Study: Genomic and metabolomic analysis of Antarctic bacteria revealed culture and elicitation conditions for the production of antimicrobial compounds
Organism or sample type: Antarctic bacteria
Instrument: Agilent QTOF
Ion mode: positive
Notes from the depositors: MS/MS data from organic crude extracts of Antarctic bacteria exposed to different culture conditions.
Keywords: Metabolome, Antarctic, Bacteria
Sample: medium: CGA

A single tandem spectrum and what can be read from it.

MsmsSpectrum(id="F1", precursorMz=91.0538, z="1+", rtSeconds=84, mz_array=[50.0146, 63.0203, 62.0046, 61.0057, 51.0227], intensity_array=[999, 572, 243, 199, 155], assignment=["", "", "", "", "C4H3+"])
Interpretation: Ion formula probably C7H7+. A better scan would help confirm this.
